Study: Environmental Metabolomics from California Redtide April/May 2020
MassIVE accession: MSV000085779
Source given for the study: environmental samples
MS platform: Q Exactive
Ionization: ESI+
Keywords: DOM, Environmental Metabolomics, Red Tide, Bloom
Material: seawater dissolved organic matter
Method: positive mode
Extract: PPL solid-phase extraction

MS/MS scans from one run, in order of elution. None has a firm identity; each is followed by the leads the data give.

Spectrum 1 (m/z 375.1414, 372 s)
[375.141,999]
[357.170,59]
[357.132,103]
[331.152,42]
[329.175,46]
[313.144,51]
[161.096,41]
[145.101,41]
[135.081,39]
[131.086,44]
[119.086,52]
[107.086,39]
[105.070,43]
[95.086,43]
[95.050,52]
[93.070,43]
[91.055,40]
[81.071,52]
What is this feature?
Best ion formula, uncertain: C18H24NaO7+. Another ion of the same compound would help confirm this. Confidence 0.90.
Fragment ions: 375.141 C18H24NaO7+ (precursor); 357.132 C18H22NaO6+ (H2O lost); 331.152 C17H24NaO5+ (CO2 lost); 161.096 C11H13O+; 145.101 C11H13+; 135.081 C9H11O+; 131.086 C10H11+; 119.086 C9H11+; 107.086 C8H11+; 105.070 C8H9+; 95.086 C7H11+; 95.050 C6H7O+; 93.070 C7H9+; 91.055 C7H7+; 81.071 C6H9+

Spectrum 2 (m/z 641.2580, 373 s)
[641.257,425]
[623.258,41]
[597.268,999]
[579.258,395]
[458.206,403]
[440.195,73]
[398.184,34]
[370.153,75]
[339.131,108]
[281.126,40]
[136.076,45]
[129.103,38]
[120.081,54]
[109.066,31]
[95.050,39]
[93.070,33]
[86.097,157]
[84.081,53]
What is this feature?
C33H38N4NaO8+; most likely C33H38N4O8 as [M+Na]+. No structure assigned. Class: Tetrapyrroles and derivatives. Another ion of the same compound would help confirm this. Confidence 0.85.
Fragment ions: 641.257 C33H38N4NaO8+ (precursor); 597.268 C32H38N4NaO6+ (CO2 lost); 579.258 C32H36N4NaO5+ (CH2O3 lost); 458.206 C25H29N3NaO4+; 440.195 C25H27N3NaO3+; 370.153 C21H21N3NaO2+; 136.076 C8H10NO+; 120.081 C8H10N+; 86.097 C5H12N+; 84.081 C5H10N+

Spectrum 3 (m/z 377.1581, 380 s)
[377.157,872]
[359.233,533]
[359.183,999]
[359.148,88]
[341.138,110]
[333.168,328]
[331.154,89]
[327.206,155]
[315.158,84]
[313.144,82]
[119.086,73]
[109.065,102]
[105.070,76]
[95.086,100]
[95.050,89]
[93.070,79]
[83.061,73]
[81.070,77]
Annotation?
Precursor loses 2 H2O to 341.138. Low-mass fragments fit 119.086 C9H11+, 109.065 C7H9O+, 105.070 C8H9+, 95.086 C7H11+, 95.050 C6H7O+, 93.070 C7H9+, 83.061 C4H7N2+, 81.070 C6H9+.

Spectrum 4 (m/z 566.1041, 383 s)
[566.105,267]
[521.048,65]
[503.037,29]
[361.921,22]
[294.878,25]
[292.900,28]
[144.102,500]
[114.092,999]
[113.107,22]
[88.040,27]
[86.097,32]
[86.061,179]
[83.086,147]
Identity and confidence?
Low-mass fragments fit 144.102 C7H14NO2+, 114.092 C6H12NO+, 86.061 C4H8NO+, 83.086 C6H11+.

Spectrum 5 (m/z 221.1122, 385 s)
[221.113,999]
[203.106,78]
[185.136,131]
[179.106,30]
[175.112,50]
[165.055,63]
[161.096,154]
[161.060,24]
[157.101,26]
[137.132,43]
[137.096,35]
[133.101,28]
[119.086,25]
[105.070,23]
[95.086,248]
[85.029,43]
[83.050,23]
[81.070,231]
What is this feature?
Precursor loses HCl to 185.136. Low-mass fragments fit 157.101 C12H13+, 133.101 C10H13+, 119.086 C9H11+, 105.070 C8H9+, 95.086 C7H11+, 85.029 C4H5O2+, 83.050 C5H7O+, 81.070 C6H9+.

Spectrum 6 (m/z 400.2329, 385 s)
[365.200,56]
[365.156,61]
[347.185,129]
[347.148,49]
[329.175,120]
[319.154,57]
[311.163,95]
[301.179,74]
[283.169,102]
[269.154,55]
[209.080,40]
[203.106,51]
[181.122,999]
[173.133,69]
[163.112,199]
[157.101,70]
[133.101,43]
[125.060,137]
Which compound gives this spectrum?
Best ion formula, uncertain: C20H34NO7+. This spectrum alone may not be enough to confirm it. Confidence 0.56.
Fragment ions: 347.185 C20H27O5+ (2 H2O + NH3 lost); 329.175 C20H25O4+ (H9NO3 lost); 319.154 C18H23O5+ (C2H11NO2 lost); 301.179 C19H25O3+ (CH9NO4 lost); 283.169 C19H23O2+; 269.154 C18H21O2+; 209.080 C11H13O4+; 203.106 C13H15O2+; 181.122 C11H17O2+; 173.133 C13H17+; 163.112 C11H15O+; 157.101 C12H13+; 133.101 C10H13+; 125.060 C7H9O2+

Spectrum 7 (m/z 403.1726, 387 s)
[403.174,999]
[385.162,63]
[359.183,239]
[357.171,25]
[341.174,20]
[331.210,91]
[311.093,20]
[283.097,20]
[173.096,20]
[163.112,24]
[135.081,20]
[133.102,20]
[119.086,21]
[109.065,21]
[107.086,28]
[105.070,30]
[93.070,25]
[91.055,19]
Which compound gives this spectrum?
C20H28NaO7+; most likely C20H28O7 as [M+Na]+. No structure assigned. Confidence 0.79.
Fragment ions: 403.174 C20H28NaO7+ (precursor); 385.162 C20H26NaO6+ (H2O lost); 359.183 C19H28NaO5+ (CO2 lost); 283.097 C17H15O4+; 173.096 C12H13O+; 163.112 C11H15O+; 135.081 C9H11O+; 133.102 C10H13+; 119.086 C9H11+; 109.065 C7H9O+; 107.086 C8H11+; 105.070 C8H9+; 93.070 C7H9+; 91.055 C7H7+

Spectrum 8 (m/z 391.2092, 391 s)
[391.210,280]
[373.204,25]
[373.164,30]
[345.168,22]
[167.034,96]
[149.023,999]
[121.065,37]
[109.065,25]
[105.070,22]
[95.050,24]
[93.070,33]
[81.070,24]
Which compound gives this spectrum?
Ranked ion formulas (unconfirmed): C20H32NaO6+ 0.09.

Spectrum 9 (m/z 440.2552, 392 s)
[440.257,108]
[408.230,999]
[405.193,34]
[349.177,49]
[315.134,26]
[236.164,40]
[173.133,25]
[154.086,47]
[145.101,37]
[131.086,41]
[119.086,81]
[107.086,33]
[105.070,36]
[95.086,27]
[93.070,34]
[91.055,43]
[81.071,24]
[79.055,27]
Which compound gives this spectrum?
Precursor loses CH4O to 408.230. Low-mass fragments fit 119.086 C9H11+. Ranked ion formulas (unconfirmed): C23H39NO5P+ 0.30.

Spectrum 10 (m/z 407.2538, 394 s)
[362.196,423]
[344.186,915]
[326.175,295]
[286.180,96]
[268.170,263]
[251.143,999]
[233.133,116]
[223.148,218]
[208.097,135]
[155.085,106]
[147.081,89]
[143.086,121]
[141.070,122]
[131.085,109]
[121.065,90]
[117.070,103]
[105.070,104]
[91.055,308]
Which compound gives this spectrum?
Precursor loses C2H7N to 362.196. Low-mass fragments fit 155.085 C12H11+, 143.086 C11H11+, 141.070 C11H9+, 131.085 C10H11+, 121.065 C8H9O+, 117.070 C9H9+, 105.070 C8H9+, 91.055 C7H7+. Often a marker: 91.055 (benzyl or tropylium); isomers are possible. Ranked ion formulas (unconfirmed): C22H35N2O5+ 0.35.

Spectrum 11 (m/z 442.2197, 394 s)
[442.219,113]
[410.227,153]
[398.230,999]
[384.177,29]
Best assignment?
Best ion formula, uncertain: C23H33NNaO6+. Confidence 0.51.
Fragment ions: 442.219 C23H33NNaO6+ (precursor); 398.230 C22H33NNaO4+ (CO2 lost)

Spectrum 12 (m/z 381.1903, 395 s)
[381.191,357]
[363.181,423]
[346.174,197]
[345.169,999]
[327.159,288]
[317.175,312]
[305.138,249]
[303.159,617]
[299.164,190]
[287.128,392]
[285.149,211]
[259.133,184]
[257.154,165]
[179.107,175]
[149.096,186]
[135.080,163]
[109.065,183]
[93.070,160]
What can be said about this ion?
C20H29O7+; most likely C20H28O7 as [M+H]+. No structure assigned. Confidence 0.90.
Fragment ions: 381.191 C20H29O7+ (precursor); 363.181 C20H27O6+ (H2O lost); 327.159 C20H23O4+ (3 H2O lost); 317.175 C19H25O4+ (CH2O2 + H2O lost); 305.138 C17H21O5+ (C3H8O2 lost); 303.159 C18H23O4+ (C2H6O3 lost); 299.164 C19H23O3+ (CH6O4 lost); 287.128 C17H19O4+ (C3H10O3 lost); 285.149 C18H21O3+ (C2H8O4 lost); 259.133 C16H19O3+; 257.154 C17H21O2+; 179.107 C11H15O2+; 149.096 C10H13O+; 135.080 C9H11O+; 109.065 C7H9O+; 93.070 C7H9+

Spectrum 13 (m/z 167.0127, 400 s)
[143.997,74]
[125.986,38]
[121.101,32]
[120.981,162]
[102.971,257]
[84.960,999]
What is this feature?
Reads as inorganic or metal-containing ion. Confidence 0.80.

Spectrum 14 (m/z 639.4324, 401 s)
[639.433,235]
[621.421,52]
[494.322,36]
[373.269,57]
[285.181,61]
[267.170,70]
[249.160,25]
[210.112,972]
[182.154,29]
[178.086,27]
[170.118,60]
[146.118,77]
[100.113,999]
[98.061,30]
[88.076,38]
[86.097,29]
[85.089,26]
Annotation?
C33H59N4O8+; most likely C33H58N4O8 as [M+H]+. No structure assigned. Class: Peptidomimetics. Confidence 0.84.
Structure candidates for C33H58N4O8 [M+H]+, most likely first: Sporidesmolide-I, CC(C)CC1N=C(O)C(C(C)C)N=C(O)C(C(C)C)OC(=O)C(CC(C)C)N(C)C(=O)C(C(C)C)N=C(O)C(C(C)C)OC1=O 9%; CC(C)CC1NC(=O)C(C(C)C)NC(=O)CC(C)COC(=O)C(CC(C)C)N(C)C(=O)C(C(C)C)NC(=O)C(C(C)C)OC1=O 7%; something else 84%
Fragment ions: 639.433 C33H59N4O8+ (precursor); 621.421 C33H57N4O7+ (H2O lost); 373.269 C19H37N2O5+; 285.181 C14H25N2O4+; 267.170 C14H23N2O3+; 210.112 C11H16NO3+; 170.118 C9H16NO2+; 146.118 C7H16NO2+; 100.113 C6H14N+

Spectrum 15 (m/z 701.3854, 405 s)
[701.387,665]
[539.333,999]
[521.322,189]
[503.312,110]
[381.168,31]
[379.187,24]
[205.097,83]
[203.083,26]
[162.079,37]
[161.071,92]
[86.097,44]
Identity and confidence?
Precursor loses C6H10O5 to 539.333, C6H12O6 to 521.322. Ranked ion formulas (unconfirmed): C38H52F3N4O5+ 0.19.

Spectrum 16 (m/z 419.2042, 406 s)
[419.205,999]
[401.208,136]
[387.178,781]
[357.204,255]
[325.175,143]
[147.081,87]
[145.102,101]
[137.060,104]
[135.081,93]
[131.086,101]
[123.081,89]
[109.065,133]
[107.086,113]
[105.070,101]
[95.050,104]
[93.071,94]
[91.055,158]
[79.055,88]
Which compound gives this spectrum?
C21H32NaO7+; most likely C21H32O7 as [M+Na]+. No structure assigned. Confidence 0.81.
Fragment ions: 419.205 C21H32NaO7+ (precursor); 387.178 C20H28NaO6+ (CH4O lost); 357.204 C20H30NaO4+ (CH2O3 lost); 147.081 C10H11O+; 145.102 C11H13+; 137.060 C8H9O2+; 135.081 C9H11O+; 131.086 C10H11+; 123.081 C8H11O+; 109.065 C7H9O+; 107.086 C8H11+; 105.070 C8H9+; 95.050 C6H7O+; 93.071 C7H9+; 91.055 C7H7+; 79.055 C6H7+

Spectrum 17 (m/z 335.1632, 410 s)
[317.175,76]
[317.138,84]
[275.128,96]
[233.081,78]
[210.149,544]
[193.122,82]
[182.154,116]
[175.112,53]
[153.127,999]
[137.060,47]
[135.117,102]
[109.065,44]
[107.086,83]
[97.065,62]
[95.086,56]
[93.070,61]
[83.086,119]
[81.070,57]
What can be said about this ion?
[M+H]+ of C14H26N2O5S, probably CCCCCCCC=CC(=O)NCC(=O)NCCS(=O)(=O)O. Confidence 0.70.
Structure candidates for C14H26N2O5S [M+H]+, most likely first: CCCCCCCC=CC(=O)NCC(=O)NCCS(=O)(=O)O 70%; something else 30%
Fragment ions: 210.149 C12H20NO2+ from *C(=O)CNC(=O)C=CCCCCCCC; 193.122 C12H17O2+; 182.154 C11H20NO+ from *CNC(=O)C=CCCCCCCC; 175.112 C12H15O+; 153.127 C10H17O+ from *C(=O)C=CCCCCCCC; 137.060 C8H9O2+; 135.117 C10H15+; 109.065 C7H9O+; 107.086 C8H11+; 97.065 C6H9O+; 95.086 C7H11+; 93.070 C7H9+; 83.086 C6H11+; 81.070 C6H9+

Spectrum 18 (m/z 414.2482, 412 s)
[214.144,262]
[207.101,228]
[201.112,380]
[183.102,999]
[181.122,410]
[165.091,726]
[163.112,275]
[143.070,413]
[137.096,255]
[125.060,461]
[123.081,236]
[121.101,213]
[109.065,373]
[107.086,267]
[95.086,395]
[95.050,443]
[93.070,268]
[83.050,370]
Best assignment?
C21H36NO7+; most likely C21H35NO7 as [M+H]+. No structure assigned. Confidence 0.89.
Fragment ions: 214.144 C11H20NO3+; 207.101 C12H15O3+; 201.112 C10H17O4+; 183.102 C10H15O3+; 181.122 C11H17O2+; 165.091 C10H13O2+; 163.112 C11H15O+; 143.070 C7H11O3+; 137.096 C9H13O+; 125.060 C7H9O2+; 123.081 C8H11O+; 121.101 C9H13+; 109.065 C7H9O+; 107.086 C8H11+; 95.086 C7H11+; 95.050 C6H7O+; 93.070 C7H9+; 83.050 C5H7O+

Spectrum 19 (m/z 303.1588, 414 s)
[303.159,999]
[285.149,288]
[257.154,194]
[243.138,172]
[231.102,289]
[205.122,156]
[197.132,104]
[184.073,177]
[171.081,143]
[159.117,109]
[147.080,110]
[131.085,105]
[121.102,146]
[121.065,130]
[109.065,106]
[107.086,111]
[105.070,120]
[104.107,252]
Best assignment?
Precursor loses H2O to 285.149, CH2O2 to 257.154, C2H4O2 to 243.138. Low-mass fragments fit 159.117 C12H15+, 147.080 C10H11O+, 131.085 C10H11+, 121.102 C9H13+, 121.065 C8H9O+, 109.065 C7H9O+, 107.086 C8H11+, 105.070 C8H9+, 104.107 C5H14NO+. Often a marker: 104.107 (choline); isomers are possible.

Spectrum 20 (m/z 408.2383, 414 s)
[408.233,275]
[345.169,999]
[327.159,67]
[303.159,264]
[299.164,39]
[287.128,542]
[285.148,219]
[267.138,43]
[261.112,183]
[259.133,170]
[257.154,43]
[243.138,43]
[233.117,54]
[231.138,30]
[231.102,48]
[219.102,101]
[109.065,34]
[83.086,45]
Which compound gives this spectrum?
Best ion formula, uncertain: C22H34NO6+. Another ion of the same compound would help confirm this. Confidence 0.69.
Fragment ions: 345.169 C20H25O5+ (C2H9NO lost); 327.159 C20H23O4+ (C2H11NO2 lost); 303.159 C18H23O4+; 261.112 C15H17O4+; 259.133 C16H19O3+; 257.154 C17H21O2+; 243.138 C16H19O2+; 233.117 C14H17O3+; 231.102 C14H15O3+; 219.102 C13H15O3+; 83.086 C6H11+

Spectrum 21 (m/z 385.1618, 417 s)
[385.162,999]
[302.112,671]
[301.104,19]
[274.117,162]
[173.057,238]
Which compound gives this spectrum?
Best ion formula, uncertain: C20H26NaO6+. Confidence 0.73.
Fragment ions: 385.162 C20H26NaO6+ (precursor); 302.112 C15H19NaO5+•; 274.117 C14H19NaO4+•; 173.057 C9H10NaO2+

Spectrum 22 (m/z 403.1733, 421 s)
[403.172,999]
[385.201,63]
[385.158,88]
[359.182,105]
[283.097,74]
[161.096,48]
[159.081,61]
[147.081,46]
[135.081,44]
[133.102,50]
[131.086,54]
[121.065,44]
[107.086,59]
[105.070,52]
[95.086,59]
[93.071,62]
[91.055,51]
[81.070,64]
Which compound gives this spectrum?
Best ion formula, uncertain: C20H28NaO7+. Confidence 0.60.
Fragment ions: 403.172 C20H28NaO7+ (precursor); 283.097 C17H15O4+; 161.096 C11H13O+; 159.081 C11H11O+; 147.081 C10H11O+; 135.081 C9H11O+; 133.102 C10H13+; 131.086 C10H11+; 121.065 C8H9O+; 107.086 C8H11+; 105.070 C8H9+; 95.086 C7H11+; 93.071 C7H9+; 91.055 C7H7+; 81.070 C6H9+

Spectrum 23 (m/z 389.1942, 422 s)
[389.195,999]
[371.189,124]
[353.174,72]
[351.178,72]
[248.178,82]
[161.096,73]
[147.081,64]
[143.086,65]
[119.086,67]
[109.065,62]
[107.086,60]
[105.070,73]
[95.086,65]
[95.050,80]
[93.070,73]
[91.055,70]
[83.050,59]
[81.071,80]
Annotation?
Best ion formula, uncertain: C22H29O6+. This scan alone may not settle the call. Confidence 0.89.
Fragment ions: 389.195 C22H29O6+ (precursor); 248.178 C16H24O2+•; 161.096 C11H13O+; 147.081 C10H11O+; 143.086 C11H11+; 119.086 C9H11+; 109.065 C7H9O+; 107.086 C8H11+; 105.070 C8H9+; 95.086 C7H11+; 95.050 C6H7O+; 93.070 C7H9+; 91.055 C7H7+; 83.050 C5H7O+; 81.071 C6H9+

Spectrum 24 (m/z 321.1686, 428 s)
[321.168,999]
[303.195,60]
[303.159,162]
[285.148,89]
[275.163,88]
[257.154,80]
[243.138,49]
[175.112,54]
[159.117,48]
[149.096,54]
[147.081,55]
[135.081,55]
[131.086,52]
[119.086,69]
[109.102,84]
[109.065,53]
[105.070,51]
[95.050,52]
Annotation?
Precursor loses H2O to 303.159, 2 H2O to 285.148, CH2O2 to 275.163, CH2O2 + H2O to 257.154. Low-mass fragments fit 159.117 C12H15+, 149.096 C10H13O+, 135.081 C9H11O+, 131.086 C10H11+, 119.086 C9H11+, 109.102 C8H13+, 109.065 C7H9O+, 105.070 C8H9+, 95.050 C6H7O+.

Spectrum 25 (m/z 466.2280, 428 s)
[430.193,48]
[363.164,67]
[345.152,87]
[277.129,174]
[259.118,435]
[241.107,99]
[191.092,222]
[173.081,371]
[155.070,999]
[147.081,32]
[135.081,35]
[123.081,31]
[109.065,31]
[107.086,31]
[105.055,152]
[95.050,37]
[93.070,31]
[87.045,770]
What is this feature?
[M+NH4]+ of C20H32O11, probably CC(O)CC(=O)OC(C)CC(=O)OC(C)CC(=O)OC(C)CC(=O)OC(C)CC(=O)O. Class: Carboxylic acids and derivatives. Confidence 0.72.
Structure candidates for C20H32O11 [M+NH4]+, most likely first: CC(O)CC(=O)OC(C)CC(=O)OC(C)CC(=O)OC(C)CC(=O)OC(C)CC(=O)O 72%; something else 28%
Fragment ions: 363.164 C16H27O9+; 277.129 C12H21O7+; 259.118 C12H19O6+; 241.107 C12H17O5+; 191.092 C8H15O5+; 173.081 C8H13O4+; 155.070 C8H11O3+; 105.055 C4H9O3+; 87.045 C4H7O2+
